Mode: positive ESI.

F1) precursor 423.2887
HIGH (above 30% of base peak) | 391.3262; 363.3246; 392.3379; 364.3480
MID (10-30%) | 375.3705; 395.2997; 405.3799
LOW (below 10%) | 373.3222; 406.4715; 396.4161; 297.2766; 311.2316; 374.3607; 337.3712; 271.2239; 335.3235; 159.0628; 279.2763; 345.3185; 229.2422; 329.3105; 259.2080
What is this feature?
Tentative composition C28H39O3+. A better scan would help confirm this. Much of the strong signal is not assigned to this ion. It comes off at 104.2 min. CE 35.

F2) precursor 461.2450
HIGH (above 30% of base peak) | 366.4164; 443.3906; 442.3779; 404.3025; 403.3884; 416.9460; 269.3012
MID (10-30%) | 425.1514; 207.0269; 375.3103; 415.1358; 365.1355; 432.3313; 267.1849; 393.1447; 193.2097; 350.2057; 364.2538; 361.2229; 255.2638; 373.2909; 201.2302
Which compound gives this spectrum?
Tentative composition C28H38KO3+. This ion alone may not settle the call. Much of the strong signal is not assigned to this ion. It comes off at 104.2 min. CE 35.

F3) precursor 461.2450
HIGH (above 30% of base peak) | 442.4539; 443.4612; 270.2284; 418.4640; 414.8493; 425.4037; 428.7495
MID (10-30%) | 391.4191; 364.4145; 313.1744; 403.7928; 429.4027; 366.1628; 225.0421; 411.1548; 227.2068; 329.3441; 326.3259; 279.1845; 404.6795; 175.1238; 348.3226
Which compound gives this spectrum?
Tentative composition C28H38KO3+. This ion alone may not settle the call. Much of the strong signal is not assigned to this ion. It comes off at 104.3 min. CE 35.

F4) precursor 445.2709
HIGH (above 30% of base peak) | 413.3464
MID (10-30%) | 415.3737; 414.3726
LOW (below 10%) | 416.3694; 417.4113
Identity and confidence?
Tentative composition C28H38NaO3+. This ion alone may not settle the call. Much of the strong signal is not assigned to this ion. It comes off at 104.3 min. CE 35.

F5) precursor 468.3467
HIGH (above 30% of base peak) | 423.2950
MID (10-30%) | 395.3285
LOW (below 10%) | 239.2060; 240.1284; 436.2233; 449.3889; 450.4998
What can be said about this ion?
Tentative composition C30H46NO3+. A better scan would help confirm this. Much of the strong signal is not assigned to this ion. It comes off at 104.3 min. CE 35.

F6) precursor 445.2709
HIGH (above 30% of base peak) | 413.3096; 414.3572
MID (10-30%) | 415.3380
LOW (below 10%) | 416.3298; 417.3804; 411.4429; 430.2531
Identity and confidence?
Tentative composition C28H38NaO3+. This ion alone may not settle the call. Much of the strong signal is not assigned to this ion. It comes off at 104.3 min. CE 35.

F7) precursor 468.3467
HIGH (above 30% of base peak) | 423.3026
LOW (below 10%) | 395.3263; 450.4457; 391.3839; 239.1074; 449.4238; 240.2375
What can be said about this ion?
Tentative composition C30H46NO3+. A better scan would help confirm this. Much of the strong signal is not assigned to this ion. It comes off at 104.3 min. CE 35.

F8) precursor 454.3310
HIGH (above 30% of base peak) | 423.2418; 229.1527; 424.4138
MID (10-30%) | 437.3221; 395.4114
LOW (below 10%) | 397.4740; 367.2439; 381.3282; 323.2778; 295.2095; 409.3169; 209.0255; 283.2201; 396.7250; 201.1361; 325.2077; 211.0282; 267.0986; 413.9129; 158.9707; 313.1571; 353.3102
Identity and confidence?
Tentative composition C29H44NO3+. Much of the strong signal is not assigned to this ion. It comes off at 104.3 min. CE 35.

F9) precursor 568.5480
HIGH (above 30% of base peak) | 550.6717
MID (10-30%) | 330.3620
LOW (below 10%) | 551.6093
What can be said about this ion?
Reads as inorganic or metal-containing ion. Estimated probability 0.65. It comes off at 104.4 min. CE 35.

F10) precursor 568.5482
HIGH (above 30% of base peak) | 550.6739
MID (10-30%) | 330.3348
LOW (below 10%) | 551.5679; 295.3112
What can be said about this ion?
Reads as inorganic or metal-containing ion. Estimated probability 0.65. It comes off at 104.4 min. CE 35.

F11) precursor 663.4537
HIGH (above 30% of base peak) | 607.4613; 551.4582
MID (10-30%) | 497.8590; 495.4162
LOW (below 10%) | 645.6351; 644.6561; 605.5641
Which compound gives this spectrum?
Tentative formulas, best first: C35H69O7P2+ (51% of fragment height). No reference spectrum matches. It comes off at 104.6 min. CE 35.

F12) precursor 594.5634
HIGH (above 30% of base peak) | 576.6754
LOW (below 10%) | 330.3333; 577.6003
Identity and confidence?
Reads as inorganic or metal-containing ion. A better scan would help confirm this. Estimated probability 0.78. It comes off at 104.7 min. CE 35.

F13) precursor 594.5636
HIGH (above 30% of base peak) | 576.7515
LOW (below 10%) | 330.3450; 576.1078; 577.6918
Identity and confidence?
Reads as inorganic or metal-containing ion. Estimated probability 0.65. It comes off at 104.7 min. CE 35.

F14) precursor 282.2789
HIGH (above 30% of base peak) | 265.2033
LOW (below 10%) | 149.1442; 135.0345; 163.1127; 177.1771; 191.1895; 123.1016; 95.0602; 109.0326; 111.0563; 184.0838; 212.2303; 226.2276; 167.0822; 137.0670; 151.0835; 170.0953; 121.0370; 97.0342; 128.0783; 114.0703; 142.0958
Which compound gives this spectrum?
Tentative composition C18H36NO+. Much of the strong signal is not assigned to this ion. It comes off at 104.8 min. CE 35.

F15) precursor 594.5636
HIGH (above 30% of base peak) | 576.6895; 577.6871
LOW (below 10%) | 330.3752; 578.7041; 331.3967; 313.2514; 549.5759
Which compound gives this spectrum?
Reads as inorganic or metal-containing ion. A better scan would help confirm this. Estimated probability 0.78. It comes off at 104.8 min. CE 35.

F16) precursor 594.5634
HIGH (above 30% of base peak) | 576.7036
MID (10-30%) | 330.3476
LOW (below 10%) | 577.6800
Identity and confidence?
Reads as inorganic or metal-containing ion. Estimated probability 0.80. It comes off at 104.8 min. CE 35.

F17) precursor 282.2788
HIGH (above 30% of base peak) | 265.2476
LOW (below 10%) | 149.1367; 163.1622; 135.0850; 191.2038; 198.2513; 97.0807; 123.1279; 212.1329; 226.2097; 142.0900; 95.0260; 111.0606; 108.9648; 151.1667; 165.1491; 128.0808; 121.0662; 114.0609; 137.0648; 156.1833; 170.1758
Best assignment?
Tentative composition C18H36NO+. Much of the strong signal is not assigned to this ion. It comes off at 104.8 min. CE 35.

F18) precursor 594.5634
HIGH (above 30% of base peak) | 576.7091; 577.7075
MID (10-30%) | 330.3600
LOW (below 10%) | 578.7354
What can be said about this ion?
Reads as inorganic or metal-containing ion. Estimated probability 0.80. It comes off at 104.8 min. CE 35.

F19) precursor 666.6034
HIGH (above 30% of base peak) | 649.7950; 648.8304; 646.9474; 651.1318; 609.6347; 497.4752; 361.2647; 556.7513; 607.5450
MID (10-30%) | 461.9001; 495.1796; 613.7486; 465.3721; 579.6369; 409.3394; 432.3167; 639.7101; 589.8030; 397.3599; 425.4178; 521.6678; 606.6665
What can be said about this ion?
Tentative composition C41H80NO5+. A better scan would help confirm this. Much of the strong signal is not assigned to this ion. It comes off at 104.9 min. CE 35.

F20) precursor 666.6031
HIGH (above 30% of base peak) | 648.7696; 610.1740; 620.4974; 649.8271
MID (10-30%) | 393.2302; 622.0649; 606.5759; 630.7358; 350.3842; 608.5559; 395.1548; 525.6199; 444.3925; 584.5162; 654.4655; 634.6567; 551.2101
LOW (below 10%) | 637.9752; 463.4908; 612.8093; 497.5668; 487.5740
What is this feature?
Tentative composition C41H80NO5+. A better scan would help confirm this. Much of the strong signal is not assigned to this ion. It comes off at 104.9 min. CE 35.

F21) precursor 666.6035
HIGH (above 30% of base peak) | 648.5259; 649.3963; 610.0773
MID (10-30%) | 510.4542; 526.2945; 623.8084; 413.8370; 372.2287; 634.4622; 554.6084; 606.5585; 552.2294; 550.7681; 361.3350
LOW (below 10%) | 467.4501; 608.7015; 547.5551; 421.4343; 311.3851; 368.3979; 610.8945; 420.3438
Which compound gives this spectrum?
Tentative composition C41H80NO5+. A better scan would help confirm this. Much of the strong signal is not assigned to this ion. It comes off at 105.0 min. CE 35.

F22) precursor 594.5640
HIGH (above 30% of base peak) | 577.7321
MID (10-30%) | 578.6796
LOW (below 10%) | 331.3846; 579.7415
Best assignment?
Reads as inorganic or metal-containing ion. Estimated probability 0.65. It comes off at 105.0 min. CE 35.

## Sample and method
Listed for the study as a whole: Petroselinum crispum, blank sample
Mass spectrometer: LTQ-FT (Thermo Fisher Scientific)
This injection: tissue: root; organism: Petroselinum crispum; treatment: cultivation shelf grown; cultivar: Paramount
Study: LC-MS analysis of parsley
